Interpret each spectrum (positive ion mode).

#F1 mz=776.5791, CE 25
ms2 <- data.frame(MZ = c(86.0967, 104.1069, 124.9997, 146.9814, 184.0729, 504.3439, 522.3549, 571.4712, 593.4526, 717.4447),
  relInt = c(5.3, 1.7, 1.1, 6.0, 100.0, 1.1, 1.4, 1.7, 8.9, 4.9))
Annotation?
Probably PC 34:1;O, C42H82NO9P, as [M+H]+. Observed at 7.8 min.
Fragment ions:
- 593.4526 C32H66O7P+
- 184.0729 C5H15NO4P+
- 86.0967 C5H12N+

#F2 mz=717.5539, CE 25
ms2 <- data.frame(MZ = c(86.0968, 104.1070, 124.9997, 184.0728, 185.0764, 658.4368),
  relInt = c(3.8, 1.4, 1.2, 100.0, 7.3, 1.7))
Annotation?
Tentative composition C39H78N2O7P+. The spectrum may be mixed. Observed at 7.8 min.
Fragment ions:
- 184.0728 C5H15NO4P+

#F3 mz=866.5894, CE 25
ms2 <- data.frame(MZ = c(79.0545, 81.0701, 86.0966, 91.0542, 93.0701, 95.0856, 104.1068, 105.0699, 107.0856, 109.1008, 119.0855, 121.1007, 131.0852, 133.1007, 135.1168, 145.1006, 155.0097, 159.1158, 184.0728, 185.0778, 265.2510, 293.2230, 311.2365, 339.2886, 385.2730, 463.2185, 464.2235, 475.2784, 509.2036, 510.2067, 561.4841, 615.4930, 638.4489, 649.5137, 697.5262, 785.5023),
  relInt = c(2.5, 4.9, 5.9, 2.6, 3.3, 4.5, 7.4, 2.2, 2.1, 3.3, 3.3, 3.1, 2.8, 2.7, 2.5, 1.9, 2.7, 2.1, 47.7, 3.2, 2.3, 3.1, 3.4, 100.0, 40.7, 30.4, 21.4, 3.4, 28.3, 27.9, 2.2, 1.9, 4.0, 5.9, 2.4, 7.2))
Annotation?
A weak lead: PS 42:5, C48H84NO10P, [M+H]+. Observed at 7.8 min.
Fragment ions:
- 385.2730 C25H37O3+
- 339.2886 C21H39O3+
- 184.0728 C5H15NO4P+
- 104.1068 C5H14NO+
- 95.0856 C7H11+
- 86.0966 C5H12N+
- 81.0701 C6H9+

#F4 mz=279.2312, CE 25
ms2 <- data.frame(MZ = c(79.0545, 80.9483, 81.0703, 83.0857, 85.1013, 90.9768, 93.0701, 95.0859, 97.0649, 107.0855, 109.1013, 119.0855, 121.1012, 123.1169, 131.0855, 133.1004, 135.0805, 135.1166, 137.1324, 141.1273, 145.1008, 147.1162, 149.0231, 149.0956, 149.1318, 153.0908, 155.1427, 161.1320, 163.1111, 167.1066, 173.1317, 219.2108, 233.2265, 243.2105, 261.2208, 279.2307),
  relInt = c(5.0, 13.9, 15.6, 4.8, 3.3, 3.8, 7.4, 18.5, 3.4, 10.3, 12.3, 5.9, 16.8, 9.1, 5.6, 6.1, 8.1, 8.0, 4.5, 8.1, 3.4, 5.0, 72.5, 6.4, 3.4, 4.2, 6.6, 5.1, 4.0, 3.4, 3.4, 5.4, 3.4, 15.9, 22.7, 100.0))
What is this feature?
The ion is C18H31O2+. Class: Fatty Acyls. Observed at 7.8 min.
Fragment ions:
- 279.2307 precursor
- 261.2208 C18H29O+ loss of H2O
- 243.2105 C18H27+ loss of 2 H2O
- 233.2265 C17H29+ loss of CH2O2
- 219.2108 C16H27+ loss of C2H4O2
- 167.1066 C10H15O2+
- 163.1111 C11H15O+
- 161.1320 C12H17+
- 155.1427 C10H19O+
- 153.0908 C9H13O2+
- 149.1318 C11H17+
- 149.0956 C10H13O+
- 147.1162 C11H15+
- 145.1008 C11H13+
- 141.1273 C9H17O+
- 137.1324 C10H17+
- 135.1166 C10H15+
- 135.0805 C9H11O+
- 133.1004 C10H13+
- 131.0855 C10H11+
- 123.1169 C9H15+
- 121.1012 C9H13+
- 119.0855 C9H11+
- 109.1013 C8H13+
- 107.0855 C8H11+
- 97.0649 C6H9O+
- 95.0859 C7H11+
- 93.0701 C7H9+
- 85.1013 C6H13+
- 83.0857 C6H11+
- 81.0703 C6H9+
- 79.0545 C6H7+

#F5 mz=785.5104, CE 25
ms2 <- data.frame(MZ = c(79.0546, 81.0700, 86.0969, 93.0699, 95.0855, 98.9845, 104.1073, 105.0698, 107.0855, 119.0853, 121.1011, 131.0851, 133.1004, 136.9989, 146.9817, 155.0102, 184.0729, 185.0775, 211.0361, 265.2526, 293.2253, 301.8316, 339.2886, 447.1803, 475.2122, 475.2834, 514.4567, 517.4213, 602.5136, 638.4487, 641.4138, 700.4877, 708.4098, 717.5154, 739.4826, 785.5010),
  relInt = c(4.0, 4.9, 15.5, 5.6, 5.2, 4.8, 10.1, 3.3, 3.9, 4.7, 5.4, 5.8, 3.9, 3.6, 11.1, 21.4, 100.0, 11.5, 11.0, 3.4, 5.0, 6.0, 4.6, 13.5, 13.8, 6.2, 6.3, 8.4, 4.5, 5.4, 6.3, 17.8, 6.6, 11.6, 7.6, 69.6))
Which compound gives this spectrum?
Low-mass fragments fit 131.0851 C10H11+, 121.1011 C9H13+, 104.1073 C5H14NO+, 95.0855 C7H11+, 93.0699 C7H9+, 86.0969 C5H12N+. Observed at 7.9 min.

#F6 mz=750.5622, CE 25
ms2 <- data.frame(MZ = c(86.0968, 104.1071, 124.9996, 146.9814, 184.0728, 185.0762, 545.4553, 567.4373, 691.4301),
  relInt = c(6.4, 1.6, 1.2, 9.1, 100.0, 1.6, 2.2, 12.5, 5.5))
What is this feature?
The ion is C40H81NO9P+. Class: Glycerophospholipids. Observed at 7.8 min.
Fragment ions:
- 567.4373 C30H64O7P+
- 184.0728 C5H15NO4P+
- 86.0968 C5H12N+

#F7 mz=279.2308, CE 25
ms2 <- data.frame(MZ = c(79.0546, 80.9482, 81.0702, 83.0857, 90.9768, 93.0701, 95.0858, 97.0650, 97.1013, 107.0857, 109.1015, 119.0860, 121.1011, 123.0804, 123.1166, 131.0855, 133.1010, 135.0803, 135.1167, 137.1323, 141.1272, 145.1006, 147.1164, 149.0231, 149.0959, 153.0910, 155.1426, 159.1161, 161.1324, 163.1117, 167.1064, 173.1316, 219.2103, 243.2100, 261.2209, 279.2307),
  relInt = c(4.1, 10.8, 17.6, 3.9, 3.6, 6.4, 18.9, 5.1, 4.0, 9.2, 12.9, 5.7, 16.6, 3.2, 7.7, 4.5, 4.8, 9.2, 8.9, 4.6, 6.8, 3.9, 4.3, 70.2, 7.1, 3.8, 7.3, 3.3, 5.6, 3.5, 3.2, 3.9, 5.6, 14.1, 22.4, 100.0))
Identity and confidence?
The ion is C18H31O2+. Class: Fatty Acyls. Observed at 7.9 min.
Fragment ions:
- 279.2307 precursor
- 261.2209 C18H29O+ loss of H2O
- 243.2100 C18H27+ loss of 2 H2O
- 219.2103 C16H27+ loss of C2H4O2
- 167.1064 C10H15O2+
- 163.1117 C11H15O+
- 161.1324 C12H17+
- 155.1426 C10H19O+
- 153.0910 C9H13O2+
- 149.0959 C10H13O+
- 147.1164 C11H15+
- 145.1006 C11H13+
- 141.1272 C9H17O+
- 137.1323 C10H17+
- 135.1167 C10H15+
- 135.0803 C9H11O+
- 133.1010 C10H13+
- 131.0855 C10H11+
- 123.1166 C9H15+
- 123.0804 C8H11O+
- 121.1011 C9H13+
- 119.0860 C9H11+
- 109.1015 C8H13+
- 107.0857 C8H11+
- 97.1013 C7H13+
- 97.0650 C6H9O+
- 95.0858 C7H11+
- 93.0701 C7H9+
- 83.0857 C6H11+
- 81.0702 C6H9+
- 79.0546 C6H7+

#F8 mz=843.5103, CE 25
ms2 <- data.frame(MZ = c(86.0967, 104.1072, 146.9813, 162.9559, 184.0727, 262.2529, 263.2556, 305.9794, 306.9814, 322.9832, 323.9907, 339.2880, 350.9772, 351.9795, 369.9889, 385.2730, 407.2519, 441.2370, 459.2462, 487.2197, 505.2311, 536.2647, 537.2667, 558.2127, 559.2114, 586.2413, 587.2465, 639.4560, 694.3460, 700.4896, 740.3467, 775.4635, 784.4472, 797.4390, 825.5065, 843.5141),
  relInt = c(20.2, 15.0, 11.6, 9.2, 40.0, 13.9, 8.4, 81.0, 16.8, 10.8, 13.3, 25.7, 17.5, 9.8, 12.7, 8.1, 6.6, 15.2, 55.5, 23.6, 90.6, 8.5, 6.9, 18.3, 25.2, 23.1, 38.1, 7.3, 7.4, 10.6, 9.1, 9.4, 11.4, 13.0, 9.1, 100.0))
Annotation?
Low-mass fragments fit 104.1072 C5H14NO+, 86.0967 C5H12N+. Observed at 7.9 min.

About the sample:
Sample origin: Homo sapiens
Instrument: ABI Sciex 6600 TripleTOF
Genotype: circLARP2 knockout
Material: Cultured cells
Strain: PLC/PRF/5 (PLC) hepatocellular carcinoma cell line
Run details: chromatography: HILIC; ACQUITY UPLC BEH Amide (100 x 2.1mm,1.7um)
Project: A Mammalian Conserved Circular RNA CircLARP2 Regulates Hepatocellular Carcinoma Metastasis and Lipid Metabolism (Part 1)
